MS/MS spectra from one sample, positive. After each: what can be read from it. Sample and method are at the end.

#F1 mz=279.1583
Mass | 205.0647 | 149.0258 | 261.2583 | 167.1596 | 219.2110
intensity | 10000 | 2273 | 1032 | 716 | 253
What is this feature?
Ion formula probably C16H23O4+. A better scan would help confirm this. Some main peaks are unassigned, so the spectrum may be mixed. It comes off at 22.9 min.

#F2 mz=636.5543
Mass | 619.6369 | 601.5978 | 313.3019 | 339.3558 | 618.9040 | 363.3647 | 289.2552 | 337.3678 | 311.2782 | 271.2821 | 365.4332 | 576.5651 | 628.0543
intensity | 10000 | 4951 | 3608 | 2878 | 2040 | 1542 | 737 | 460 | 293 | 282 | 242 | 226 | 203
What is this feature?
Ion formula probably C39H74NO5+. A better scan would help confirm this. Some main peaks are unassigned, so the spectrum may be mixed. It comes off at 23.0 min.

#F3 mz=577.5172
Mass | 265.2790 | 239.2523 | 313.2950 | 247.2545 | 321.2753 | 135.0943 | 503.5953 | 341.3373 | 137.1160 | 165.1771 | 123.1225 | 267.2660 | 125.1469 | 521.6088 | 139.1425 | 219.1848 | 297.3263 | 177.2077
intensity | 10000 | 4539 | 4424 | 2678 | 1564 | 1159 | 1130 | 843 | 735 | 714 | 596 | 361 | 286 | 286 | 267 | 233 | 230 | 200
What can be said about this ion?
Ion formula probably C37H69O4+. A better scan would help confirm this. It comes off at 23.5 min.

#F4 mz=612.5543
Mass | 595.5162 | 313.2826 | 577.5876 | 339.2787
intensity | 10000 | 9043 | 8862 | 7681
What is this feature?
Composition C37H74NO5+; not identified further. It comes off at 23.4 min.

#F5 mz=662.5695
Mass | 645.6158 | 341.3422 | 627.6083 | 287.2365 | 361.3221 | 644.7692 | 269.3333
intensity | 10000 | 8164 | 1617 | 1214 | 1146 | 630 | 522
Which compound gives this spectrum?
Composition C41H76NO5+; not identified further. A better scan would help confirm this. Some main peaks are unassigned, so the spectrum may be mixed. It comes off at 23.5 min.

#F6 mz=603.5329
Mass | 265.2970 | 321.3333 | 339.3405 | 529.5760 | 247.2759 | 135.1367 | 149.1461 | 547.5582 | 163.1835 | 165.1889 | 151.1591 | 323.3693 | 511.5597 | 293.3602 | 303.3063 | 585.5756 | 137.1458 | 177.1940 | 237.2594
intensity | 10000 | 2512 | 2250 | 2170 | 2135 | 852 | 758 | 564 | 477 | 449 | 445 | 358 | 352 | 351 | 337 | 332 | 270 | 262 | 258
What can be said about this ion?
Composition C39H71O4+; not identified further. A better scan would help confirm this. Some main peaks are unassigned, so the spectrum may be mixed. It comes off at 23.4 min.

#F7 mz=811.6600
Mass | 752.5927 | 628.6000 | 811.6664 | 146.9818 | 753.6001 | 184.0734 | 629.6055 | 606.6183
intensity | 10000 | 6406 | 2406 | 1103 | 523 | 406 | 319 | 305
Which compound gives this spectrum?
Likely the lipid SM 40:0;O2 (C45H93N2O6P, [M+Na]+). Estimated probability 0.77. It comes off at 23.8 min.
Peak formulas, by exact mass: 146.9818 C2H5NaO4P+; 752.5927 C42H84NNaO6P+; 811.6664 precursor

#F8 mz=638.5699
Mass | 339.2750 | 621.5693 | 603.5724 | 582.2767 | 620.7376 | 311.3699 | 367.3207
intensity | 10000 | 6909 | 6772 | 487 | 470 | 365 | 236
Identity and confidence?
Ion formula probably C39H76NO5+. A better scan would help confirm this. It comes off at 23.5 min.

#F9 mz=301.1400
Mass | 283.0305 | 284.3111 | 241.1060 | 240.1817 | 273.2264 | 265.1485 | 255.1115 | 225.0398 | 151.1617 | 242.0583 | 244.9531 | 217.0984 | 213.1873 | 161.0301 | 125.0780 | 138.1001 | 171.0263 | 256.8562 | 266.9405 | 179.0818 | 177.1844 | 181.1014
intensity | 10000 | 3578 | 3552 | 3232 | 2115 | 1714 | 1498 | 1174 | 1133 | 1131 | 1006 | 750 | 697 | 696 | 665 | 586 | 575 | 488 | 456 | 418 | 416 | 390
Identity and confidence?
Ion formula probably C16H22NaO4+. A better scan would help confirm this. It comes off at 23.6 min.

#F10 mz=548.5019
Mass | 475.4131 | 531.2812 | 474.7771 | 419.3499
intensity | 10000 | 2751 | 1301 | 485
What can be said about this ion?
[M+NH4]+ of C35H62O3; probably Irganox 1076, CCCCCCCCCCCCCCCCCCOC(=O)CCc1cc(C(C)(C)C)c(O)c(C(C)(C)C)c1 or a near isomer. A better scan would help confirm this. Estimated probability 0.78. It comes off at 23.6 min.
Peak formulas, by exact mass: 419.3499 C27H47O3+; 475.4131 C31H55O3+
Ranked candidates for C35H62O3 [M+NH4]+: Irganox 1076, CCCCCCCCCCCCCCCCCCOC(=O)CCc1cc(C(C)(C)C)c(O)c(C(C)(C)C)c1 0.27; hexacosyl 3-(4-hydroxyphenyl)propanoate, CCCCCCCCCCCCCCCCCCCCCCCCCCOC(=O)CCc1ccc(O)cc1 0.21; none of these 0.52

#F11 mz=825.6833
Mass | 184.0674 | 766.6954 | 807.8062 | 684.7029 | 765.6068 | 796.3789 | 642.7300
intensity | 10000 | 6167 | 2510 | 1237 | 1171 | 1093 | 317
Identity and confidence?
Ion formula probably C48H94N2O6P+. A better scan would help confirm this. It comes off at 23.0 min.

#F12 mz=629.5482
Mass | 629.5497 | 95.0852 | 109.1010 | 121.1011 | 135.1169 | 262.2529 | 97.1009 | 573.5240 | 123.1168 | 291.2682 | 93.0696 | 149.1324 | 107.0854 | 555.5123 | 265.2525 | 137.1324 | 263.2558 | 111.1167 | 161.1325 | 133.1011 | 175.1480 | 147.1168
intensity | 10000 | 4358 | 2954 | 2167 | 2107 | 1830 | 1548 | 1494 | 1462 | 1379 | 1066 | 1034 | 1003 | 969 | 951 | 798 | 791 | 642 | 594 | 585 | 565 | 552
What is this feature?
Ion formula probably C41H73O4+. It comes off at 23.7 min.
Peak formulas, by exact mass: 93.0696 C7H9+; 95.0852 C7H11+; 97.1009 C7H13+; 107.0854 C8H11+; 109.1010 C8H13+; 111.1167 C8H15+; 121.1011 C9H13+; 123.1168 C9H15+; 133.1011 C10H13+; 135.1169 C10H15+; 137.1324 C10H17+; 147.1168 C11H15+; 149.1324 C11H17+; 161.1325 C12H17+; 175.1480 C13H19+; 265.2525 C18H33O+; 291.2682 C20H35O+; 555.5123 C38H67O2+; 573.5240 C38H69O3+; 629.5497 precursor

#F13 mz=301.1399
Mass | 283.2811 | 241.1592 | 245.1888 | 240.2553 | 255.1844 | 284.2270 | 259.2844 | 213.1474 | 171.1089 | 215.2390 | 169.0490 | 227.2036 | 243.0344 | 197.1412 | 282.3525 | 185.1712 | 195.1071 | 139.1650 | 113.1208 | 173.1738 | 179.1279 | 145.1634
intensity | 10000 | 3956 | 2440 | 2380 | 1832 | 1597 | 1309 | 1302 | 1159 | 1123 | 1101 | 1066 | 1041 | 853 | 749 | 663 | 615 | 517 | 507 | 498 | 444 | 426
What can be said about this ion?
Ion formula probably C16H22NaO4+. It comes off at 23.0 min.

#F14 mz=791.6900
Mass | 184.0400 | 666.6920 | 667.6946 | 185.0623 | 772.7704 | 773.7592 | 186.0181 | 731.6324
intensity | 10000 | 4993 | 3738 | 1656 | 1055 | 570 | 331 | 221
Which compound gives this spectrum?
Ion formula probably C45H94N2O6P+. What was isolated is the M+2 isotope of that ion. It comes off at 23.8 min.

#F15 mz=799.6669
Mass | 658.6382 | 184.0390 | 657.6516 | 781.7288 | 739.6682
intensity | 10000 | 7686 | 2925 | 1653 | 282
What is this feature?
Likely the lipid SM 41:2;O2 (C46H91N2O6P, [M+H]+). A better scan would help confirm this. Estimated probability 0.77. It comes off at 23.1 min.
Peak formulas, by exact mass: 184.0390 C11H6NO2+

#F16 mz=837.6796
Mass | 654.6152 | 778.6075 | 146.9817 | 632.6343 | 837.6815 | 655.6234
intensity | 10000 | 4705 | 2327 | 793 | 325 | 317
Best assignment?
Likely the lipid SM 42:1;O2 (C47H95N2O6P, [M+Na]+). Estimated probability 0.83. It comes off at 23.7 min.
Peak formulas, by exact mass: 146.9817 C2H5NaO4P+; 632.6343 C42H82NO2+; 778.6075 C44H86NNaO6P+; 837.6815 precursor

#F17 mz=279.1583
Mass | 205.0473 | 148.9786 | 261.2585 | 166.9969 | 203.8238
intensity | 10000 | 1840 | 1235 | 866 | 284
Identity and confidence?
Composition C16H23O4+; not identified further. A better scan would help confirm this. Some main peaks are unassigned, so the spectrum may be mixed. It comes off at 23.6 min.

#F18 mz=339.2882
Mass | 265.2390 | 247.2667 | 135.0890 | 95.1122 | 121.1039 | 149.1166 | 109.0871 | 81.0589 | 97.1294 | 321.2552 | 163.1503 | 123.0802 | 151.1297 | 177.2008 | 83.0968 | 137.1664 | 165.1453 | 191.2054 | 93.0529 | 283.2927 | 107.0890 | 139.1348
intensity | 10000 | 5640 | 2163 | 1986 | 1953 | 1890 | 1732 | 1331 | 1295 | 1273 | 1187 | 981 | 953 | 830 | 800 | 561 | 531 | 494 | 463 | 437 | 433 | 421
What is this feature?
Ion formula probably C21H39O3+. A better scan would help confirm this. Some main peaks are unassigned, so the spectrum may be mixed. It comes off at 23.4 min.

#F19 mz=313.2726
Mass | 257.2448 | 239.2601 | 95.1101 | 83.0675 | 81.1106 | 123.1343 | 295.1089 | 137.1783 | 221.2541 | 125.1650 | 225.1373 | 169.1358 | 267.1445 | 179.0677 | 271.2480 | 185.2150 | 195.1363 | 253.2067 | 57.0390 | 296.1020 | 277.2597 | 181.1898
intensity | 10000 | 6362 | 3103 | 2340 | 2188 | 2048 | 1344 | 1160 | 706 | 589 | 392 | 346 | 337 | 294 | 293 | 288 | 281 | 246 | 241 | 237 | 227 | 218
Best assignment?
Ion formula probably C19H37O3+. A better scan would help confirm this. Some main peaks are unassigned, so the spectrum may be mixed. It comes off at 23.5 min.

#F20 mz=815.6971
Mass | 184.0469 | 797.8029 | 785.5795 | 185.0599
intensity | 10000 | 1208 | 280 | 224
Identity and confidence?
Ion formula probably C47H96N2O6P+. It comes off at 23.9 min.

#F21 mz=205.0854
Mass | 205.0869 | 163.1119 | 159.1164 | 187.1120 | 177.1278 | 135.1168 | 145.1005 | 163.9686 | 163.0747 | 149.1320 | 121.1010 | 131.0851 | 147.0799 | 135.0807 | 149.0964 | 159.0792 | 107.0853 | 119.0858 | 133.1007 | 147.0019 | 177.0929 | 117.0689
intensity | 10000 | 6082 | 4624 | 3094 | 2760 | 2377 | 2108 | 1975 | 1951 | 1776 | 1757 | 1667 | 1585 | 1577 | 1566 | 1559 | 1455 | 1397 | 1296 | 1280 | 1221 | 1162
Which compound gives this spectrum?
Ion formula probably C12H13O3+. A better scan would help confirm this. It comes off at 24.0 min.

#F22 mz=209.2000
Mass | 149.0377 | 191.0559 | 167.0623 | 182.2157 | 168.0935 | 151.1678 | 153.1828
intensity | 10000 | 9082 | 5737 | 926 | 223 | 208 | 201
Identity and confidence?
Likely siloxane background ion. A better scan would help confirm this. Estimated probability 0.93. It comes off at 23.1 min.

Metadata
Organism or sample type: Homo sapiens
Instrument: LTQ Orbitrap Velos
Study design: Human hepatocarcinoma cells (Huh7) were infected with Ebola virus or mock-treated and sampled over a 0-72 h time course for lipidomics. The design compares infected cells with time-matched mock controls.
Run details: time: 8 h; method: lipidomics LC-MS/MS positive mode, LTQ Orbitrap Velos; material: hepatocarcinoma cell line cells; extract: chloroform/methanol lipid phase (MPLEx); treatment: mock infection (no virus)
Study: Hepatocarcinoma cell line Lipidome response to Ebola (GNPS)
Keywords: omics, lipidomics, Ebola
